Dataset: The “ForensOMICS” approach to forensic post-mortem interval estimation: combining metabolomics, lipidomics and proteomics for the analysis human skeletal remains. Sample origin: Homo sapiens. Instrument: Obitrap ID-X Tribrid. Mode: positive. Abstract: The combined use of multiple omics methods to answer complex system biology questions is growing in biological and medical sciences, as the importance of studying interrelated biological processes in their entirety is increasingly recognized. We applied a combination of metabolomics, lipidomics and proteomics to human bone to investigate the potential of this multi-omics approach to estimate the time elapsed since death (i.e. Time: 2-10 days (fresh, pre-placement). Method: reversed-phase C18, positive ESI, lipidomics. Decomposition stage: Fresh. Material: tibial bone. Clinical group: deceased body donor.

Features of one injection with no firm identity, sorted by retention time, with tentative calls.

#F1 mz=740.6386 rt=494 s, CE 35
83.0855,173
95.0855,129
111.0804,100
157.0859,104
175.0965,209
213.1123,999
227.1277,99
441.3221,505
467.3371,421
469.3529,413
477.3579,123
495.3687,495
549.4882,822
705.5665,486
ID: Composition C44H86NO7+; not identified further. This scan alone may not settle the call. Confidence 0.96. The spectrum may be mixed.
Fragment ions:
m/z 83.0855 C6H11+
m/z 95.0855 C7H11+
m/z 111.0804 C7H11O+
m/z 157.0859 C8H13O3+
m/z 175.0965 C8H15O4+
m/z 213.1123 C11H17O4+
m/z 227.1277 C12H19O4+
m/z 441.3221 C25H45O6+
m/z 469.3529 C27H49O6+
m/z 549.4882 C35H65O4+

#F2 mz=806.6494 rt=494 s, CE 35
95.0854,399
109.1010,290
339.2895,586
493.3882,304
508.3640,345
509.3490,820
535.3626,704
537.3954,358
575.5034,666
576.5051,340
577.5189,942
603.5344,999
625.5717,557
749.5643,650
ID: Best ion formula, uncertain: C48H88NO8+. Confidence 0.80.
Fragment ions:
m/z 95.0854 C7H11+
m/z 109.1010 C8H13+
m/z 339.2895 C21H39O3+
m/z 493.3882 C30H53O5+
m/z 508.3640 C29H50NO6+
m/z 509.3490 C29H49O7+
m/z 535.3626 C31H51O7+
m/z 575.5034 C37H67O4+
m/z 577.5189 C37H69O4+
m/z 603.5344 C39H71O4+
m/z 625.5717 C46H73+

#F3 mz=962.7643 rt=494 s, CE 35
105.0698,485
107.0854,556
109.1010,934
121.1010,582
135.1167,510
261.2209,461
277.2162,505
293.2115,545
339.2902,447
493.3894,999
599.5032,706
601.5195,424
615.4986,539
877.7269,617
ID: Best ion formula, uncertain: C57H104NO10+. This ion alone may not settle the call. Confidence 0.50.
Fragment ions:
m/z 105.0698 C8H9+
m/z 107.0854 C8H11+
m/z 109.1010 C8H13+
m/z 135.1167 C10H15+
m/z 261.2209 C18H29O+
m/z 277.2162 C18H29O2+
m/z 293.2115 C18H29O3+
m/z 339.2902 C21H39O3+
m/z 493.3894 C30H53O5+
m/z 599.5032 C39H67O4+
m/z 601.5195 C39H69O4+
m/z 615.4986 C39H67O5+

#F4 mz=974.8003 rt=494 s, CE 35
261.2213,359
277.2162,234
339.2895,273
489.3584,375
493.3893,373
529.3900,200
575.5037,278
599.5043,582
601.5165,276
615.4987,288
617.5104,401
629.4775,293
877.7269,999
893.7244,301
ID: No confident formula. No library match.

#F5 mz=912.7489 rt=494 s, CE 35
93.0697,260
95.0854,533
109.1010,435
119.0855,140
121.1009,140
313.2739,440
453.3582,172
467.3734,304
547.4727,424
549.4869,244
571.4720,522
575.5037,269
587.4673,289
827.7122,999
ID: By mass alone: 119.0855 C9H11+, 109.1010 C8H13+, 95.0854 C7H11+, 93.0697 C7H9+. No confident formula. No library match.

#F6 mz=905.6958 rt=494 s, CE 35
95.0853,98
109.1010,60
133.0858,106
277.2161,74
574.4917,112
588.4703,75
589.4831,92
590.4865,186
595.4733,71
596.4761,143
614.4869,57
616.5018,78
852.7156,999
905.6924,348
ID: By mass alone: 109.1010 C8H13+, 95.0853 C7H11+. No confident formula. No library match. The spectrum may be mixed.

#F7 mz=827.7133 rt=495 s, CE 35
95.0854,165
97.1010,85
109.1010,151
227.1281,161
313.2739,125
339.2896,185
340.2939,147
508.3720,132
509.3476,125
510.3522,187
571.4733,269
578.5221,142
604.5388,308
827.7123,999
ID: By mass alone: 109.1010 C8H13+, 97.1010 C7H13+, 95.0854 C7H11+. No confident formula. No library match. The spectrum may be mixed.

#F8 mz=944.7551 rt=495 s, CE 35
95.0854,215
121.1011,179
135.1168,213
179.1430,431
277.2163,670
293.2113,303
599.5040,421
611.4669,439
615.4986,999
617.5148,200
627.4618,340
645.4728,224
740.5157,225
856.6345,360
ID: Best ion formula, uncertain: C57H102NO9+.
Fragment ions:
m/z 95.0854 C7H11+
m/z 135.1168 C10H15+
m/z 179.1430 C12H19O+
m/z 277.2163 C18H29O2+
m/z 293.2113 C18H29O3+
m/z 599.5040 C39H67O4+
m/z 611.4669 C39H63O5+
m/z 615.4986 C39H67O5+
m/z 617.5148 C39H69O5+
m/z 627.4618 C39H63O6+
m/z 645.4728 C39H65O7+

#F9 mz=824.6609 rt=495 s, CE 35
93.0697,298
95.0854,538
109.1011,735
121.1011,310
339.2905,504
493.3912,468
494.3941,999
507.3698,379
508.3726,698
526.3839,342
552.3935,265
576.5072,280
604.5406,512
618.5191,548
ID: Best ion formula, uncertain: C48H90NO9+. This ion alone may not settle the call. Confidence 0.66.
Fragment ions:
m/z 93.0697 C7H9+
m/z 95.0854 C7H11+
m/z 109.1011 C8H13+
m/z 339.2905 C21H39O3+
m/z 494.3941 C30H54O5+•
m/z 507.3698 C30H51O6+
m/z 508.3726 C30H52O6+•
m/z 526.3839 C30H54O7+•
m/z 604.5406 C39H72O4+•
m/z 618.5191 C39H70O5+•

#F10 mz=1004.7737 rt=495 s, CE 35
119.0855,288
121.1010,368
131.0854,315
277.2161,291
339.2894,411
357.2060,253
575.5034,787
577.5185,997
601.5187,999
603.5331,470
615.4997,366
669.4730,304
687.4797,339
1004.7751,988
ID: By mass alone: 131.0854 C10H11+, 119.0855 C9H11+. No confident formula. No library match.

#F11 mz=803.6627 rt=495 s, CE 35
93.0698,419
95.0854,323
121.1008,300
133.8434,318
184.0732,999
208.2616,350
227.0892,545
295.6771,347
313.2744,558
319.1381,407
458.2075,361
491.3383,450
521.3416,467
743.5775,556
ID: A weak lead: SM 40:1;O3, C45H91N2O7P, [M+H]+. This scan alone may not settle the call. Confidence 0.70. The spectrum may be mixed.
Fragment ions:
m/z 93.0698 C7H9+
m/z 95.0854 C7H11+
m/z 184.0732 C5H15NO4P+
m/z 313.2744 C19H37O3+

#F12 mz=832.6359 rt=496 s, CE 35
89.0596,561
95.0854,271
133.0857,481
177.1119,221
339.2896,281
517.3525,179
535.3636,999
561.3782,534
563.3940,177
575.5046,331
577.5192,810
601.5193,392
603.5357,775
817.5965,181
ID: By mass alone: 95.0854 C7H11+, 89.0596 C4H9O2+. No confident formula. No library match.

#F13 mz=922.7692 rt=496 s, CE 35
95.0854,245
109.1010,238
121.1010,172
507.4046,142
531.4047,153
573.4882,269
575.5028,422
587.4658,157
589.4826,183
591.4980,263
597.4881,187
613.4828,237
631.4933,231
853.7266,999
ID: Best ion formula, uncertain: C55H104NO9+. Confidence 0.55.
Fragment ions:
m/z 95.0854 C7H11+
m/z 109.1010 C8H13+
m/z 507.4046 C31H55O5+
m/z 573.4882 C37H65O4+
m/z 575.5028 C37H67O4+
m/z 589.4826 C37H65O5+
m/z 591.4980 C37H67O5+

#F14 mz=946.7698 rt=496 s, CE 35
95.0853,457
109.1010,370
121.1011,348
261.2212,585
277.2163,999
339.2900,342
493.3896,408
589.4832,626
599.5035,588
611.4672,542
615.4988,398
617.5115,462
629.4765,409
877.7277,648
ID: Best ion formula, uncertain: C57H104NO9+.
Fragment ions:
m/z 95.0853 C7H11+
m/z 109.1010 C8H13+
m/z 261.2212 C18H29O+
m/z 277.2163 C18H29O2+
m/z 339.2900 C21H39O3+
m/z 493.3896 C30H53O5+
m/z 589.4832 C37H65O5+
m/z 599.5035 C39H67O4+
m/z 615.4988 C39H67O5+
m/z 617.5115 C39H69O5+
m/z 629.4765 C39H65O6+

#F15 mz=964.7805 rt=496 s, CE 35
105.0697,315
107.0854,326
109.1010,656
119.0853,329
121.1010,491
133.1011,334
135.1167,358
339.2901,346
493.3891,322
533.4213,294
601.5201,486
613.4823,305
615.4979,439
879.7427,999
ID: Best ion formula, uncertain: C57H106NO10+. This ion alone may not settle the call. Confidence 0.57.
Fragment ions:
m/z 105.0697 C8H9+
m/z 107.0854 C8H11+
m/z 109.1010 C8H13+
m/z 119.0853 C9H11+
m/z 135.1167 C10H15+
m/z 339.2901 C21H39O3+
m/z 493.3891 C30H53O5+
m/z 533.4213 C33H57O5+
m/z 601.5201 C39H69O4+
m/z 615.4979 C39H67O5+

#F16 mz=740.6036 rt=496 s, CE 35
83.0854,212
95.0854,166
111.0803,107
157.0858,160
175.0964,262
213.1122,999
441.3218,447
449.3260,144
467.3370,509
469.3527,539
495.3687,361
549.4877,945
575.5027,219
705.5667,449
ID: Best ion formula, uncertain: C43H82NO8+.
Fragment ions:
m/z 83.0854 C6H11+
m/z 95.0854 C7H11+
m/z 111.0803 C7H11O+
m/z 157.0858 C8H13O3+
m/z 175.0964 C8H15O4+
m/z 213.1122 C11H17O4+
m/z 441.3218 C25H45O6+
m/z 467.3370 C27H47O6+
m/z 469.3527 C27H49O6+
m/z 495.3687 C29H51O6+
m/z 549.4877 C35H65O4+
m/z 575.5027 C37H67O4+
m/z 705.5667 C43H77O7+

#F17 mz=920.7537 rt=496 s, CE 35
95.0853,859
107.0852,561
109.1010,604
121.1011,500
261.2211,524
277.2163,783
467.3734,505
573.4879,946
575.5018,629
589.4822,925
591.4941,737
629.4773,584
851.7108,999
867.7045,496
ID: Best ion formula, uncertain: C55H102NO9+. Confidence 0.71.
Fragment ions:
m/z 95.0853 C7H11+
m/z 107.0852 C8H11+
m/z 109.1010 C8H13+
m/z 261.2211 C18H29O+
m/z 277.2163 C18H29O2+
m/z 467.3734 C28H51O5+
m/z 573.4879 C37H65O4+
m/z 575.5018 C37H67O4+
m/z 589.4822 C37H65O5+
m/z 867.7045 C55H95O7+

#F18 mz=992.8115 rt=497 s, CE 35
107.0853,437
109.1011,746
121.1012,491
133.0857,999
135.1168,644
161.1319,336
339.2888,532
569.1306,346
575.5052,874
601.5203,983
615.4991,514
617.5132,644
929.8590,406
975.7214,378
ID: By mass alone: 161.1319 C12H17+, 135.1168 C10H15+, 109.1011 C8H13+, 107.0853 C8H11+. No confident formula. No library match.

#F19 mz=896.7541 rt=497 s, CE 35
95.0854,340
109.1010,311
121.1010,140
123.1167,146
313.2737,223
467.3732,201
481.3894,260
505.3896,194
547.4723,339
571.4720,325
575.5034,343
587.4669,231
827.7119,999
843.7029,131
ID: By mass alone: 123.1167 C9H15+, 109.1010 C8H13+, 95.0854 C7H11+. No confident formula. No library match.

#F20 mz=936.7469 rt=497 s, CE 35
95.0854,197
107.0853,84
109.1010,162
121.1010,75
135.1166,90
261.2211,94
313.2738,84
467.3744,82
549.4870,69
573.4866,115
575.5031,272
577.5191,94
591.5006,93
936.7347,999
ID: By mass alone: 135.1166 C10H15+, 109.1010 C8H13+, 107.0853 C8H11+, 95.0854 C7H11+. No confident formula. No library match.

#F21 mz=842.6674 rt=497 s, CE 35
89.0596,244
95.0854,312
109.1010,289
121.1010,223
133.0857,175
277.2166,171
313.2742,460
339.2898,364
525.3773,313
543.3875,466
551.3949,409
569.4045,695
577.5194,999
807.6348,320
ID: By mass alone: 109.1010 C8H13+, 95.0854 C7H11+, 89.0596 C4H9O2+. No confident formula. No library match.

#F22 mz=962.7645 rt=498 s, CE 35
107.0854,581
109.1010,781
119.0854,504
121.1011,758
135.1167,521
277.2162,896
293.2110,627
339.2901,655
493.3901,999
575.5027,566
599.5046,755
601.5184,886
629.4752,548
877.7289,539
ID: Best ion formula, uncertain: C57H104NO10+. This ion alone may not settle the call. Confidence 0.54.
Fragment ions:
m/z 107.0854 C8H11+
m/z 109.1010 C8H13+
m/z 119.0854 C9H11+
m/z 135.1167 C10H15+
m/z 277.2162 C18H29O2+
m/z 293.2110 C18H29O3+
m/z 339.2901 C21H39O3+
m/z 493.3901 C30H53O5+
m/z 575.5027 C37H67O4+
m/z 599.5046 C39H67O4+
m/z 601.5184 C39H69O4+
m/z 629.4752 C39H65O6+

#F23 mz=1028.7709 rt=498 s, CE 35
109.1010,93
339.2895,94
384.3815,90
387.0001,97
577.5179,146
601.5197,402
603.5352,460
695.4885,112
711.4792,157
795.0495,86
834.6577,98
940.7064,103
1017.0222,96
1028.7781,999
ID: By mass alone: 109.1010 C8H13+. No confident formula. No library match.

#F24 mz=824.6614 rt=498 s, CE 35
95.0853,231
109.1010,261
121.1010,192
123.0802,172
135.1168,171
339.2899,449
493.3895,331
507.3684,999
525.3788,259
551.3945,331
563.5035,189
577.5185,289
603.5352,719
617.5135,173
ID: Best ion formula, uncertain: C48H90NO9+.
Fragment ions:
m/z 95.0853 C7H11+
m/z 109.1010 C8H13+
m/z 123.0802 C8H11O+
m/z 135.1168 C10H15+
m/z 339.2899 C21H39O3+
m/z 493.3895 C30H53O5+
m/z 507.3684 C30H51O6+
m/z 525.3788 C30H53O7+
m/z 551.3945 C32H55O7+
m/z 563.5035 C36H67O4+
m/z 577.5185 C37H69O4+
m/z 603.5352 C39H71O4+
m/z 617.5135 C39H69O5+

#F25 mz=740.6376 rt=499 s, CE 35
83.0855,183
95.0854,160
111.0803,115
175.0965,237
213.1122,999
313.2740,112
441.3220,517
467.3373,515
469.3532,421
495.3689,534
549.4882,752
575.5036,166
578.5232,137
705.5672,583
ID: Composition C44H86NO7+; not identified further. Class: Glycerolipids. This scan alone may not settle the call. Confidence 0.92.
Fragment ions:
m/z 83.0855 C6H11+
m/z 95.0854 C7H11+
m/z 111.0803 C7H11O+
m/z 175.0965 C8H15O4+
m/z 213.1122 C11H17O4+
m/z 313.2740 C19H37O3+
m/z 441.3220 C25H45O6+
m/z 469.3532 C27H49O6+
m/z 549.4882 C35H65O4+

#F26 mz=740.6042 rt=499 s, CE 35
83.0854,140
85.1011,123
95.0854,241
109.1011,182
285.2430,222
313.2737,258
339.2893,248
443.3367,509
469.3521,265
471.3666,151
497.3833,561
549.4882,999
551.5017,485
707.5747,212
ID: Best ion formula, uncertain: C43H82NO8+.
Fragment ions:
m/z 83.0854 C6H11+
m/z 85.1011 C6H13+
m/z 95.0854 C7H11+
m/z 109.1011 C8H13+
m/z 285.2430 C17H33O3+
m/z 313.2737 C19H37O3+
m/z 339.2893 C21H39O3+
m/z 443.3367 C25H47O6+
m/z 469.3521 C27H49O6+
m/z 471.3666 C27H51O6+
m/z 497.3833 C29H53O6+
m/z 549.4882 C35H65O4+
m/z 551.5017 C35H67O4+

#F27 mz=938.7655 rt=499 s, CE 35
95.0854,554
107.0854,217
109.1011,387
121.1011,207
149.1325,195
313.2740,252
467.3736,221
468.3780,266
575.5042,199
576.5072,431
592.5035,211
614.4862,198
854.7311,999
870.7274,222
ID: By mass alone: 149.1325 C11H17+, 109.1011 C8H13+, 107.0854 C8H11+, 95.0854 C7H11+. No confident formula. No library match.

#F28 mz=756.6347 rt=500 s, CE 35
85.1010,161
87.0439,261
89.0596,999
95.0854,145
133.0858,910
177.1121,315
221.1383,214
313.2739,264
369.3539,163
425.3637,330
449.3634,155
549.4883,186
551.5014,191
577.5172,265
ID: Best ion formula, uncertain: C44H86NO8+. Confidence 0.56. The spectrum may be mixed.
Fragment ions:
m/z 85.1010 C6H13+
m/z 87.0439 C4H7O2+
m/z 95.0854 C7H11+
m/z 313.2739 C19H37O3+
m/z 425.3637 C26H49O4+
m/z 549.4883 C35H65O4+
m/z 551.5014 C35H67O4+
m/z 577.5172 C37H69O4+

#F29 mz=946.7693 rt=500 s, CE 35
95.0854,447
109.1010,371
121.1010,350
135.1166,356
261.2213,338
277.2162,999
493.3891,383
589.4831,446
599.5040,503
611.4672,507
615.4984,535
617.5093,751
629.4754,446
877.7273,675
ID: Best ion formula, uncertain: C57H104NO9+. Confidence 0.72.
Fragment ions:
m/z 95.0854 C7H11+
m/z 109.1010 C8H13+
m/z 135.1166 C10H15+
m/z 261.2213 C18H29O+
m/z 277.2162 C18H29O2+
m/z 493.3891 C30H53O5+
m/z 589.4831 C37H65O5+
m/z 599.5040 C39H67O4+
m/z 615.4984 C39H67O5+
m/z 629.4754 C39H65O6+
